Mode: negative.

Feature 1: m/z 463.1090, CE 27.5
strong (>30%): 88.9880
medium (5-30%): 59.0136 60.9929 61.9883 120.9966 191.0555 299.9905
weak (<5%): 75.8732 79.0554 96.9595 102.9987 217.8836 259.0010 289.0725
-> Ion formula probably C18H23O14-.
Fragment ions: 59.0136 = C2H3O2- | 60.9929 = CHO3- | 88.9880 = C2HO4- | 191.0555 = C7H11O6-

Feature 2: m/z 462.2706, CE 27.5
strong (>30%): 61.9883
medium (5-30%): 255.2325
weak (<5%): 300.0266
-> Ion formula probably C22H40NO9-.

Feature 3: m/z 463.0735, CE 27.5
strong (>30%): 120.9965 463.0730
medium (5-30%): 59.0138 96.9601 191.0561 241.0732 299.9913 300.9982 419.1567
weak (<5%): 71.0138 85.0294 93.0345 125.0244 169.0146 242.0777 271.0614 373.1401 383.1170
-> Low-mass fragments fit 59.0138 C2H3O2-. Formula candidates: C19H16FN4O7S- (score 0.11, explains 89%).

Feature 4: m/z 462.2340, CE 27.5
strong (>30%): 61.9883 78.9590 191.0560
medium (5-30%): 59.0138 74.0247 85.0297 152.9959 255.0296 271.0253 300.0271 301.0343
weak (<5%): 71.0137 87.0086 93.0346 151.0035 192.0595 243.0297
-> Low-mass fragments fit 85.0297 C4H5O2-, 74.0247 C2H4NO2-, 59.0138 C2H3O2-.

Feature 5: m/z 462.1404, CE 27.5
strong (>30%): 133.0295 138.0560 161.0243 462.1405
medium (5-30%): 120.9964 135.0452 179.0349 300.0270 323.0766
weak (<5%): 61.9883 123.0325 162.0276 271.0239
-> Low-mass fragments fit 138.0560 C7H8NO2-. Formula candidates: C14H28N3O12S- (score 0.12, explains 96%).

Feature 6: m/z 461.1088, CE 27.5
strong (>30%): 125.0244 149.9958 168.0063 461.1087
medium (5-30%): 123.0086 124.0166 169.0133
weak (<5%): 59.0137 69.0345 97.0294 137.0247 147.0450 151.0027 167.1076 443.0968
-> [M-H]- of C22H22O11; probably O=C(C=Cc1ccccc1)OCC1OC(OC(=O)c2cc(O)c(O)c(O)c2)C(O)C(O)C1O or a near isomer.
Fragment ions: 69.0345 = C4H5O- | 97.0294 = C5H5O2- | 124.0166 = C6H4O3-• | 125.0244 = C6H5O3- | 137.0247 = C7H5O3- | 147.0450 = C9H7O2- | 168.0063 = C7H4O5-• | 461.1087 = C22H21O11- (precursor)
Ranked candidates for C22H22O11 [M-H]-: 2-Cinnamoyl-1-galloylglucose, O=C(C=Cc1ccccc1)OC1C(OC(=O)c2cc(O)c(O)c(O)c2)OC(CO)C(O)C1O (0.25) | O=C(C=Cc1ccccc1)OCC1OC(OC(=O)c2cc(O)c(O)c(O)c2)C(O)C(O)C1O (0.06) | none of these (0.69)

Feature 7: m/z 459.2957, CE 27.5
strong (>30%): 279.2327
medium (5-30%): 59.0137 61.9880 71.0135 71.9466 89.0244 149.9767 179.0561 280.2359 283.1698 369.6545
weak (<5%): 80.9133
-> C24H43O8-; most likely C24H44O8 as [M-H]-. No structure assigned.
Fragment ions: 59.0137 = C2H3O2- | 71.0135 = C3H3O2- | 89.0244 = C3H5O3- | 179.0561 = C6H11O6- | 279.2327 = C18H31O2-
Ranked candidates for C24H44O8 [M-H]-: CCCCCC=CCC=CCCCCCCCC(=O)OC(O)C(O)C(O)C(O)C(O)CO (0.43) | none of these (0.57)

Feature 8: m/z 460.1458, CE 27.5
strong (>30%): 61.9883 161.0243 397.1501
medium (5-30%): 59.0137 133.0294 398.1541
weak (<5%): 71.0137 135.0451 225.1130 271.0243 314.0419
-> Low-mass fragments fit 59.0137 C2H3O2-.

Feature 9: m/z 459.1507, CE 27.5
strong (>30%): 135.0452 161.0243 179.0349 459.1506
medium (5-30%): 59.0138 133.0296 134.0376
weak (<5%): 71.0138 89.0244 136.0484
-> Tentatively CC(O)(CO)C(O)COC1OC(COC(=O)C=Cc2ccc(O)c(O)c2)C(O)C(O)C1O or a related isomer (C20H28O12, [M-H]-). Likely class: Fatty Acyls.
Fragment ions: 59.0138 = C2H3O2- | 133.0296 = C8H5O2- | 135.0452 = C8H7O2- | 161.0243 = C9H5O3- | 179.0349 = C9H7O4- | 459.1506 = C20H27O12- (precursor)

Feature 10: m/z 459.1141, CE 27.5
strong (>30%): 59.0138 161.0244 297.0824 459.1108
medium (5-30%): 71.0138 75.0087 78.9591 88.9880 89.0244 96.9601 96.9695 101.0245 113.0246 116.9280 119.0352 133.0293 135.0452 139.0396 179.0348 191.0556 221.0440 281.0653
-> Low-mass fragments fit 119.0352 C4H7O4-, 113.0246 C5H5O3-, 101.0245 C4H5O3-, 89.0244 C3H5O3-, 75.0087 C2H3O3-, 71.0138 C3H3O2-, 59.0138 C2H3O2-. Possible markers: 89.0244 (lactate).

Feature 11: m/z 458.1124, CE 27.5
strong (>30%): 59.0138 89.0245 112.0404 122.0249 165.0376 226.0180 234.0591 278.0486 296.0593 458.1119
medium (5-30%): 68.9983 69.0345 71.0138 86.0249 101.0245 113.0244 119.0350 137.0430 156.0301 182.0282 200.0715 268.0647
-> Losses from the precursor: C6H10O5 to 296.0593, C6H12O6 to 278.0486. Low-mass fragments fit 113.0244 C5H5O3-, 112.0404 C5H6NO2-, 101.0245 C4H5O3-, 89.0245 C3H5O3-, 86.0249 C3H4NO2-, 71.0138 C3H3O2-, 69.0345 C4H5O-, 59.0138 C2H3O2-. Possible markers: 113.0244 (hexuronic acid or hexose fragment), 89.0245 (lactate).

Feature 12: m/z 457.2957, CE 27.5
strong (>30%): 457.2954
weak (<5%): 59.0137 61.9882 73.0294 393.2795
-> Ion formula probably C28H41O5-.
Fragment ions: 59.0137 = C2H3O2- | 73.0294 = C3H5O2- | 393.2795 = C27H37O2- (loss of CH2O2 + H2O) | 457.2954 = C28H41O5- (precursor)

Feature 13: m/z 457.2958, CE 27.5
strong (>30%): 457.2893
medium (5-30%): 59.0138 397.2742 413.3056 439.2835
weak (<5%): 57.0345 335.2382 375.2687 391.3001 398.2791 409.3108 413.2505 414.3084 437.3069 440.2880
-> Losses from the precursor: CO2 to 413.3056, C2H4O2 to 397.2742. Formula candidates: C28H41O5- (score 0.96, explains 60%). The first would be C28H42O5 as [M-H]-. Assuming C28H41O5-: assigned ions: 413.3056 C27H41O3-, 397.2742 C26H37O3-, 375.2687 C27H35O-, 59.0138 C2H3O2-, 57.0345 C3H5O-.

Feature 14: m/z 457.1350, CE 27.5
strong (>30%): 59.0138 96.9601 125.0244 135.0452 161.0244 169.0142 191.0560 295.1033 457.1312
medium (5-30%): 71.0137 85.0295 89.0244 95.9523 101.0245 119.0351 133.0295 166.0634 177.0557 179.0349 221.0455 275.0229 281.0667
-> Losses from the precursor: C12H20O10 to 133.0295. Low-mass fragments fit 125.0244 C6H5O3-, 101.0245 C4H5O3-, 89.0244 C3H5O3-, 85.0295 C4H5O2-, 71.0137 C3H3O2-, 59.0138 C2H3O2-. Possible markers: 89.0244 (lactate).

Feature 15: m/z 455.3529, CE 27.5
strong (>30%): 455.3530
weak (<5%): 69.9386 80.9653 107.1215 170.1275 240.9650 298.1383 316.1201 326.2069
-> Ion formula probably C30H47O3-.

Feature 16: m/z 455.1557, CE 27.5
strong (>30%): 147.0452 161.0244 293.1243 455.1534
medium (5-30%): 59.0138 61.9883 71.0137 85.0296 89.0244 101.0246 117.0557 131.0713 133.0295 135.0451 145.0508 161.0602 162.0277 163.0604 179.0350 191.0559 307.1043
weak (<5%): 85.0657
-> Low-mass fragments fit 145.0508 C6H9O4-, 131.0713 C6H11O3-, 117.0557 C5H9O3-, 101.0246 C4H5O3-, 89.0244 C3H5O3-, 85.0657 C5H9O-, 85.0296 C4H5O2-, 71.0137 C3H3O2-, 59.0138 C2H3O2-.

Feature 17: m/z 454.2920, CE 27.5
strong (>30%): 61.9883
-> Formula candidates: C23H40N3O6- (score 0.51, explains 90%).

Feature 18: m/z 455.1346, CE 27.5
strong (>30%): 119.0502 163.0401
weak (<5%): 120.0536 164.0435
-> Ion formula probably C24H23O9-.
Fragment ions: 119.0502 = C8H7O- | 163.0401 = C9H7O3-

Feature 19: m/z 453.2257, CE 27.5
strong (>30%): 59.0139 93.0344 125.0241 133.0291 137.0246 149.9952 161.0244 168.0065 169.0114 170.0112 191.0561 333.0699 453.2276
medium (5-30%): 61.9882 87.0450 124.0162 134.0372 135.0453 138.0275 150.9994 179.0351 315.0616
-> Low-mass fragments fit 93.0344 C6H5O-, 87.0450 C4H7O2-, 59.0139 C2H3O2-. Possible markers: 93.0344 (phenolate).

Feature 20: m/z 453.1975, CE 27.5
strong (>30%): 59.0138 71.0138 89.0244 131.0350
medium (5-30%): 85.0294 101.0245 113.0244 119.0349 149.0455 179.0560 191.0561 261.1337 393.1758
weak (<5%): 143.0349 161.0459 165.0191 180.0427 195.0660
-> Tentatively 3-Hexenylvicianoside, CCC=CCCOC1OC(COC2OCC(O)C(O)C2O)C(O)C(O)C1O or a related isomer (C17H30O10, [M+CH3COO]-).
Fragment ions: 59.0138 = C2H3O2- | 71.0138 = C3H3O2- | 85.0294 = C4H5O2- | 89.0244 = C3H5O3- | 101.0245 = C4H5O3- | 113.0244 = C5H5O3- | 119.0349 = C4H7O4- | 131.0350 = C5H7O4- | 149.0455 = C5H9O5- | 161.0459 = C6H9O5- | 165.0191 = C8H5O4- | 179.0560 = C6H11O6- | 191.0561 = C7H11O6-

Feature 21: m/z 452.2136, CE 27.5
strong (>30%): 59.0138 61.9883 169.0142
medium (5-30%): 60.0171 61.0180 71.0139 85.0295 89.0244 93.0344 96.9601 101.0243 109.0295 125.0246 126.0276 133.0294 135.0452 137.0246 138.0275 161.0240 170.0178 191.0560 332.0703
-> Low-mass fragments fit 125.0246 C6H5O3-, 109.0295 C6H5O2-, 101.0243 C4H5O3-, 93.0344 C6H5O-, 89.0244 C3H5O3-, 85.0295 C4H5O2-, 71.0139 C3H3O2-, 59.0138 C2H3O2-.

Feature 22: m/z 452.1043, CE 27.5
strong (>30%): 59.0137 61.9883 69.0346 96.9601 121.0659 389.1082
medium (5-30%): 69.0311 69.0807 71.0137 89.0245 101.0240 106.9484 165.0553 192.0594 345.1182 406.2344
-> Low-mass fragments fit 121.0659 C8H9O-, 101.0240 C4H5O3-, 89.0245 C3H5O3-, 71.0137 C3H3O2-, 69.0346 C4H5O-, 59.0137 C2H3O2-. Possible markers: 89.0245 (lactate).

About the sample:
Source given for the study: Nyssa sinensis
Mass spectrometer: Q Exactive
Dataset: Reference metabolome of Nyssa sinensis, several tissues, redundant spectra removed
